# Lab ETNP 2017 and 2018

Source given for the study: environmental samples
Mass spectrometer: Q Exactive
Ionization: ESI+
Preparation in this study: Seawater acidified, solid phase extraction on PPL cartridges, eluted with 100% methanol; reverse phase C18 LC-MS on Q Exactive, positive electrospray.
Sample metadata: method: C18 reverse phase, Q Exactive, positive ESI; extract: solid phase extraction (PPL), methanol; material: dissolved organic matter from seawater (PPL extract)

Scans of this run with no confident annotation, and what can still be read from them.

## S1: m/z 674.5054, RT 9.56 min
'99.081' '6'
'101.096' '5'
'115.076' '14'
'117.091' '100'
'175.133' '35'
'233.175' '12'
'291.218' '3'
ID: [M+NH4]+ of C33H68O12, probably PPG (11), CC(O)COC(C)COC(C)COC(C)COC(C)COC(C)COC(C)COC(C)COC(C)COC(C)COC(C)CO. Class: Organooxygen compounds. Estimated probability 0.71.
Chance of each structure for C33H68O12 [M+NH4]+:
PPG (11), CC(O)COC(C)COC(C)COC(C)COC(C)COC(C)COC(C)COC(C)COC(C)COC(C)COC(C)CO 71%
not listed 29%
Fragment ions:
233.175 C12H25O4+
175.133 C9H19O3+
117.091 C6H13O2+
115.076 C6H11O2+
101.096 C6H13O+
99.081 C6H11O+

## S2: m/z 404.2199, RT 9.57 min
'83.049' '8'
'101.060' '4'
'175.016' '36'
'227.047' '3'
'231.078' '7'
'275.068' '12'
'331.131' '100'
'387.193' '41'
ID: Reads as metal adduct ion. Estimated probability 0.57.

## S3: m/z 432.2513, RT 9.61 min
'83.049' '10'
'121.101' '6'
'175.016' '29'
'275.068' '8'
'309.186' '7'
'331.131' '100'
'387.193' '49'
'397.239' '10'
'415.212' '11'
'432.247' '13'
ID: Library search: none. Formula candidates: C21H39NO6P+ (97% of fragment height). Mass differences fit C2H7N to 387.193. By mass alone: 121.101 C9H13+, 83.049 C5H7O+.

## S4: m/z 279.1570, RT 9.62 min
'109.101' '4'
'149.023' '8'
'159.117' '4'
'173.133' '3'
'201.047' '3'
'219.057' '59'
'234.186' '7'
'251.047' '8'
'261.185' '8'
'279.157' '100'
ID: Best ion formula, uncertain: C14H24NaO4+.

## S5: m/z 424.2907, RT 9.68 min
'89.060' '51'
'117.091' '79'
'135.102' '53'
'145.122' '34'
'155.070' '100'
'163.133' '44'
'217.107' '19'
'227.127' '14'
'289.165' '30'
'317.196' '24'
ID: [M+NH4]+ of C20H38O8; best candidate, uncertain: CCCCOCCOCCOC(=O)CCCCC(=O)OCCOCCOCC. Estimated probability 0.65.
Chance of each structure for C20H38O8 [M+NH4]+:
CCCCOCCOCCOC(=O)CCCCC(=O)OCCOCCOCC 65%
not listed 35%
Fragment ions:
227.127 C12H19O4+
217.107 C10H17O5+
163.133 C8H19O3+
155.070 C8H11O3+
145.122 C8H17O2+
135.102 C6H15O3+
117.091 C6H13O2+
89.060 C4H9O2+

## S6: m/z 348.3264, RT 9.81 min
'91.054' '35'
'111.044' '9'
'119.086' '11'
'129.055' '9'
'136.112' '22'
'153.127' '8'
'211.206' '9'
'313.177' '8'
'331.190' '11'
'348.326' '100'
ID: Ion formula C23H42NO+; adduct and structure open. Class: Benzene and substituted derivatives. This scan alone may not settle the call. Estimated probability 0.97.
Fragment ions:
348.326 C23H42NO+ precursor
211.206 C14H27O+
153.127 C10H17O+
136.112 C9H14N+
119.086 C9H11+
91.054 C7H7+

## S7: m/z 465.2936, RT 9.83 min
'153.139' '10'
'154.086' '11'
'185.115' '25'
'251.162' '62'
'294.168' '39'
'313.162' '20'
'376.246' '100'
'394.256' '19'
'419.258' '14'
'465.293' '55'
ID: Best ion formula, uncertain: C23H42N2NaO6+. This ion alone may not settle the call. Estimated probability 0.72.
Fragment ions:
465.293 C23H42N2NaO6+ precursor
394.256 C20H37NNaO5+
376.246 C20H35NNaO4+
313.162 C14H26NaO6+
294.168 C14H25NNaO4+
251.162 C13H24NaO3+
185.115 C8H18NaO3+
154.086 C8H12NO2+
153.139 C9H17N2+

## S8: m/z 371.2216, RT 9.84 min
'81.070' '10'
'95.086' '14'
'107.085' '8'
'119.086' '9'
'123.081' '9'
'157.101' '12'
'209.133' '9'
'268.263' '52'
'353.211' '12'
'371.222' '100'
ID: Ion formula C23H31O4+; adduct and structure open. Estimated probability 0.95.
Fragment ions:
371.222 C23H31O4+ precursor
353.211 C23H29O3+
209.133 C16H17+
157.101 C12H13+
123.081 C8H11O+
119.086 C9H11+
107.085 C8H11+
95.086 C7H11+
81.070 C6H9+

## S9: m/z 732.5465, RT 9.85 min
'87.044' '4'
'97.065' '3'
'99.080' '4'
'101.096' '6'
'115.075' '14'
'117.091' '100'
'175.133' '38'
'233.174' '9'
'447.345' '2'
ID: [M+NH4]+ of C36H74O13, probably PPG (12), CC(O)COC(C)COC(C)COC(C)COC(C)COC(C)COC(C)COC(C)COC(C)COC(C)COC(C)COC(C)CO. Class: Organooxygen compounds. Estimated probability 0.89.
Chance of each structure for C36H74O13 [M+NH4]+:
PPG (12), CC(O)COC(C)COC(C)COC(C)COC(C)COC(C)COC(C)COC(C)COC(C)COC(C)COC(C)COC(C)CO 89%
not listed 11%
Fragment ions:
233.174 C12H25O4+
175.133 C9H19O3+
117.091 C6H13O2+
115.075 C6H11O2+
101.096 C6H13O+
99.080 C6H11O+

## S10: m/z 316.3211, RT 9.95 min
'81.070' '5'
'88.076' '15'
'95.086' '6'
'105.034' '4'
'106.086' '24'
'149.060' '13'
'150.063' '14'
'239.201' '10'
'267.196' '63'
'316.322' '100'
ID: Ion formula C19H42NO2+; adduct and structure open.

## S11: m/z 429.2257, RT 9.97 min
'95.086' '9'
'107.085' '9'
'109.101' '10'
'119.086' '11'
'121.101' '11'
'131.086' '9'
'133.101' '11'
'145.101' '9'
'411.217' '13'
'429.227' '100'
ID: Best ion formula, uncertain: C25H33O6+. This scan alone may not settle the call. Estimated probability 0.75.
Fragment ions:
429.227 C25H33O6+ precursor
411.217 C25H31O5+
145.101 C11H13+
133.101 C10H13+
131.086 C10H11+
121.101 C9H13+
119.086 C9H11+
109.101 C8H13+
107.085 C8H11+
95.086 C7H11+

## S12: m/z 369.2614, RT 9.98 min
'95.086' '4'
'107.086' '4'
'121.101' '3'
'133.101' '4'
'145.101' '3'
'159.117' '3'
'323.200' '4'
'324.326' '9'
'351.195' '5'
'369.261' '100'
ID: C19H38NaO5+; most likely C19H38O5 as [M+Na]+. No structure assigned. Class: Fatty Acyls. This ion alone may not settle the call. Estimated probability 0.89.
Fragment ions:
369.261 C19H38NaO5+ precursor
159.117 C12H15+
145.101 C11H13+
133.101 C10H13+
121.101 C9H13+
107.086 C8H11+
95.086 C7H11+

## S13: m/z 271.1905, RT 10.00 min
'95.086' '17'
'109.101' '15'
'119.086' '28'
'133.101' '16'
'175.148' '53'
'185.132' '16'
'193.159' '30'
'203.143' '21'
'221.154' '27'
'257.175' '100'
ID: Tentatively the lipid FA 14:2;O2 methyl ester (C15H26O4, [M+H]+). Estimated probability 0.54.
Fragment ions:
257.175 C14H25O4+
221.154 C14H21O2+
203.143 C14H19O+
193.159 C13H21O+
185.132 C14H17+
175.148 C13H19+
133.101 C10H13+
119.086 C9H11+
109.101 C8H13+
95.086 C7H11+

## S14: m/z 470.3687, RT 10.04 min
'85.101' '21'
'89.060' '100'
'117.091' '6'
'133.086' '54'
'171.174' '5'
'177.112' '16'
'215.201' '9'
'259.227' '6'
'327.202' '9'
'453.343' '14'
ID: [M+NH4]+ of C23H48O8; best candidate, uncertain: CCCCCCCCCOCCOCCOCCOCCOCCOCCOCCO. Class: Organooxygen compounds. Estimated probability 0.62.
Chance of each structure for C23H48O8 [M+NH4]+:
CCCCCCCCCOCCOCCOCCOCCOCCOCCOCCO 62%
not listed 38%
Fragment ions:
453.343 C23H49O8+
327.202 C14H31O8+
215.201 C13H27O2+
177.112 C8H17O4+
171.174 C11H23O+
133.086 C6H13O3+
117.091 C6H13O2+
89.060 C4H9O2+
85.101 C6H13+

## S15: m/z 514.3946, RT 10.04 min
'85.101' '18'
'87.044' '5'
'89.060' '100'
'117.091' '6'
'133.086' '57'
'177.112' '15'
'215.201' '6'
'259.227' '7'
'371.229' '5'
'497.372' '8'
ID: [M+NH4]+ of C25H52O9; best candidate, uncertain: CCCCCCCCCOCCOCCOCCOCCOCCOCCOCCOCCO. Class: Organooxygen compounds. Estimated probability 0.64.
Chance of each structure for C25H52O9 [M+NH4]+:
CCCCCCCCCOCCOCCOCCOCCOCCOCCOCCOCCO 64%
not listed 36%
Fragment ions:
259.227 C15H31O3+
215.201 C13H27O2+
177.112 C8H17O4+
133.086 C6H13O3+
117.091 C6H13O2+
89.060 C4H9O2+
87.044 C4H7O2+
85.101 C6H13+

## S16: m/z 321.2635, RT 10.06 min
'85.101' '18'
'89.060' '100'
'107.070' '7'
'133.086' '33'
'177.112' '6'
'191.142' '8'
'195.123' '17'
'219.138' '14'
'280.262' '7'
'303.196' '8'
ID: Tentatively 2-[2-[2-(2-nonoxyethoxy)ethoxy]ethoxy]ethanol, CCCCCCCCCOCCOCCOCCOCCO or a related isomer (C17H36O5, [M+H]+). Class: Organooxygen compounds. Estimated probability 0.50.
Chance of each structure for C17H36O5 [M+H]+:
2-[2-[2-(2-nonoxyethoxy)ethoxy]ethoxy]ethanol, CCCCCCCCCOCCOCCOCCOCCO 20%
not listed 80%
Fragment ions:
195.123 C8H19O5+
107.070 C4H11O3+
85.101 C6H13+

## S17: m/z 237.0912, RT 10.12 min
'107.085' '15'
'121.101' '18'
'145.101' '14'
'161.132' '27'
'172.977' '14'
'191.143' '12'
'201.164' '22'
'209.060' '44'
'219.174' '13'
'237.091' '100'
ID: C16H13O2+; most likely C16H12O2 as [M+H]+. No structure assigned.

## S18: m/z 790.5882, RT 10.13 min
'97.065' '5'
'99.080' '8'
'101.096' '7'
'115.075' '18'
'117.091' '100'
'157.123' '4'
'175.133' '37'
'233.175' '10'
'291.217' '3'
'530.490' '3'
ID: [M+NH4]+ of C39H80O14, probably CC(O)COC(C)COC(C)COC(C)COC(C)COC(C)COC(C)COC(C)COC(C)COC(C)COC(C)COC(C)COC(C)CO. Class: Organooxygen compounds. Estimated probability 0.76.
Chance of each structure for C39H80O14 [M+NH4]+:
CC(O)COC(C)COC(C)COC(C)COC(C)COC(C)COC(C)COC(C)COC(C)COC(C)COC(C)COC(C)COC(C)CO 76%
not listed 24%
Fragment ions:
233.175 C12H25O4+
175.133 C9H19O3+
117.091 C6H13O2+
115.075 C6H11O2+
101.096 C6H13O+
99.080 C6H11O+
97.065 C6H9O+

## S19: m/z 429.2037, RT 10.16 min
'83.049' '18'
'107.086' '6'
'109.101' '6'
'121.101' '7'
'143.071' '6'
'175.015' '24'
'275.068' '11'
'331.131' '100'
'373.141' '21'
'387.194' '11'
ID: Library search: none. Formula candidates: C21H34O7P+ (100% of fragment height); C26H30NaO4+ (100% of fragment height). Top candidate: [M+H]+ of C21H33O7P. Assuming C21H34O7P+: peaks explained: 387.194 C19H32O6P+, 373.141 C17H26O7P+, 331.131 C15H24O6P+, 275.068 C11H16O6P+, 175.015 C6H8O4P+, 143.071 C7H11O3+, 121.101 C9H13+, 109.101 C8H13+, 107.086 C8H11+, 83.049 C5H7O+. Mass differences fit C2H2O to 387.194, C4H8 to 373.141.

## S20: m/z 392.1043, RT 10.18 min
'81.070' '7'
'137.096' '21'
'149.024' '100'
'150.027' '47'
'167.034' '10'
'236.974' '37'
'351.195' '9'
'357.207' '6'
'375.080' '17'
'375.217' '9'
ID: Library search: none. Formula: undetermined. By mass alone: 137.096 C9H13O+, 81.070 C6H9+.

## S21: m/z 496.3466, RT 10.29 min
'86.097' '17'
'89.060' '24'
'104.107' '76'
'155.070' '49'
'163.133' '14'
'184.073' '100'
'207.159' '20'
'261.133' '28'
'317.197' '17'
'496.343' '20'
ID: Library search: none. Formula candidates: C28H50NO4S+ (76% of fragment height). By mass alone: 163.133 C8H19O3+, 155.070 C8H11O3+, 104.107 C5H14NO+, 89.060 C4H9O2+, 86.097 C5H12N+.

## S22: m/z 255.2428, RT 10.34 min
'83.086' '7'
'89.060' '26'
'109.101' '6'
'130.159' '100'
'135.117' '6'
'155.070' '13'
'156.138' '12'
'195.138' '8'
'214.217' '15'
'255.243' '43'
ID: C15H31N2O+; most likely C15H30N2O as [M+H]+. No structure assigned. Estimated probability 0.77.
Fragment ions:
255.243 C15H31N2O+ precursor
214.217 C13H28NO+
156.138 C9H18NO+
135.117 C10H15+
130.159 C8H20N+
109.101 C8H13+
83.086 C6H11+

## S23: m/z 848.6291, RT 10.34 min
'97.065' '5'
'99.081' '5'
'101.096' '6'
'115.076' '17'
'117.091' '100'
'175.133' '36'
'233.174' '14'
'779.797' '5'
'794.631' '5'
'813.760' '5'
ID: [M+NH4]+ of C42H86O15, probably CC(O)COC(C)COC(C)COC(C)COC(C)COC(C)COC(C)COC(C)COC(C)COC(C)COC(C)COC(C)COC(C)COC(C)CO. Class: Organooxygen compounds. Estimated probability 0.78.
Chance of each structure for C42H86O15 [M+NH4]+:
CC(O)COC(C)COC(C)COC(C)COC(C)COC(C)COC(C)COC(C)COC(C)COC(C)COC(C)COC(C)COC(C)COC(C)CO 78%
not listed 22%
Fragment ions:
233.174 C12H25O4+
175.133 C9H19O3+
117.091 C6H13O2+
115.076 C6H11O2+
101.096 C6H13O+
99.081 C6H11O+
97.065 C6H9O+

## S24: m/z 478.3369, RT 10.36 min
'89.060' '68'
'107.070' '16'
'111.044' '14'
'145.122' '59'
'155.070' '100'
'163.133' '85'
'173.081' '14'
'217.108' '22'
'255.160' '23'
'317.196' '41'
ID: C24H48NO8+; most likely C24H44O8 as [M+NH4]+. No structure assigned. Estimated probability 0.86.
Fragment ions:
317.196 C16H29O6+
255.160 C14H23O4+
217.108 C10H17O5+
173.081 C8H13O4+
163.133 C8H19O3+
155.070 C8H11O3+
145.122 C8H17O2+
111.044 C6H7O2+
107.070 C4H11O3+
89.060 C4H9O2+

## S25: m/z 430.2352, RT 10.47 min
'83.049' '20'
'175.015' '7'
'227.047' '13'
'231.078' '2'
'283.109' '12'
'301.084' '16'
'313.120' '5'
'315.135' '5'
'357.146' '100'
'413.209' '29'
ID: Best ion formula, uncertain: C21H37NO6P+. Estimated probability 0.55.
Fragment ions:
413.209 C21H34O6P+
357.146 C17H26O6P+
315.135 C15H24O5P+
313.120 C15H22O5P+
301.084 C13H18O6P+
283.109 C14H20O4P+
227.047 C10H12O4P+
175.015 C6H8O4P+
83.049 C5H7O+

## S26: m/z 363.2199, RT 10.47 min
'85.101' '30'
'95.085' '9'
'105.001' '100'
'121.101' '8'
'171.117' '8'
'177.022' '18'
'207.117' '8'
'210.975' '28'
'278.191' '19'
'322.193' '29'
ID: C18H35O5S+; most likely C18H34O5S as [M+H]+. No structure assigned. Class: Carboxylic acids and derivatives. This scan alone may not settle the call. Estimated probability 0.91.
Chance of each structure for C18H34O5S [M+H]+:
CCCCCCCCCCCCOC(=O)CCS(=O)CCC(=O)O (in silico) 11%
not listed 89%
Fragment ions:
177.022 C6H9O4S+
171.117 C13H15+
121.101 C9H13+
105.001 C3H5O2S+
95.085 C7H11+
85.101 C6H13+

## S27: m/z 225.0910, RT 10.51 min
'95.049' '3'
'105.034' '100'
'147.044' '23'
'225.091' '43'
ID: [M+H]+ of C15H12O2, probably Dibenzoylmethane, O=C(CC(=O)c1ccccc1)c1ccccc1. Estimated probability 0.77.
Chance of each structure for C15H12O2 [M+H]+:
Dibenzoylmethane, O=C(CC(=O)c1ccccc1)c1ccccc1 77%
not listed 23%
Fragment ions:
225.091 C15H13O2+ precursor
147.044 C9H7O2+
105.034 C7H5O+ benzoyl

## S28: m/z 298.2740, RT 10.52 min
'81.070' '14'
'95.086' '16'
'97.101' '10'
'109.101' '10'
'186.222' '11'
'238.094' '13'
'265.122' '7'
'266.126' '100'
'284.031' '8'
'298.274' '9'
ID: Ion formula C18H36NO2+; adduct and structure open.

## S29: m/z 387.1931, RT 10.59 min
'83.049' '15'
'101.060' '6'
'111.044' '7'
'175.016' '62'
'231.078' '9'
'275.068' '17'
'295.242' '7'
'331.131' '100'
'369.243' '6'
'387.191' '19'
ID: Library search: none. Formula candidates: C19H32O6P+ (83% of fragment height). Mass differences fit C4H8 to 331.131. By mass alone: 111.044 C6H7O2+, 101.060 C5H9O2+, 83.049 C5H7O+.

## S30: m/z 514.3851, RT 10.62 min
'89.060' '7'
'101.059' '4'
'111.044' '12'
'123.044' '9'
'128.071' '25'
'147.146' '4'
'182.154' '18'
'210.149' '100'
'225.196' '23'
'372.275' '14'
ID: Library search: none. Formula candidates: C27H52N3O6+ (90% of fragment height). Top candidate: [M+H]+ of C27H51N3O6. Assuming C27H52N3O6+: fragments: 372.275 C20H38NO5+, 225.196 C13H25N2O+, 210.149 C12H20NO2+, 182.154 C11H20NO+, 128.071 C6H10NO2+, 123.044 C7H7O2+, 111.044 C6H7O2+, 101.059 C5H9O2+.

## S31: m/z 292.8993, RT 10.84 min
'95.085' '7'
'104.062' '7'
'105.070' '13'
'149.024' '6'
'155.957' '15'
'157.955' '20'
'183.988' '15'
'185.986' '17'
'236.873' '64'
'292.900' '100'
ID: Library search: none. Formula: undetermined.

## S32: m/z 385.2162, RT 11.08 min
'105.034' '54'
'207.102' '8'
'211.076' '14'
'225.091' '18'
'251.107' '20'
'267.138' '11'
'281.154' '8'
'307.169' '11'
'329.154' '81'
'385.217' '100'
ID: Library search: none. Formula candidates: C27H29O2+ (86% of fragment height). Assuming C27H29O2+: fragment formulas: 329.154 C23H21O2+, 307.169 C21H23O2+, 281.154 C19H21O2+, 267.138 C18H19O2+, 251.107 C17H15O2+, 225.091 C15H13O2+, 211.076 C14H11O2+, 105.034 C7H5O+. Mass differences fit C4H8 to 329.154, C6H6 to 307.169.

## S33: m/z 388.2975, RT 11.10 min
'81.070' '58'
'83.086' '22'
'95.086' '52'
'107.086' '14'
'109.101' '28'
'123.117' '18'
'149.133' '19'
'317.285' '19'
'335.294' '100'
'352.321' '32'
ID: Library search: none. Formula candidates: C21H43NO3P+ (94% of fragment height). Mass differences fit HCl to 352.321. By mass alone: 149.133 C11H17+, 123.117 C9H15+, 109.101 C8H13+, 107.086 C8H11+, 95.086 C7H11+, 83.086 C6H11+, 81.070 C6H9+.

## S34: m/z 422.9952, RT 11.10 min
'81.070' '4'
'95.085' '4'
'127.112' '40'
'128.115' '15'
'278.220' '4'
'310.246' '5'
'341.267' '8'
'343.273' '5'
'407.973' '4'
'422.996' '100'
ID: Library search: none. Formula: undetermined. By mass alone: 127.112 C8H15O+, 95.085 C7H11+, 81.070 C6H9+.
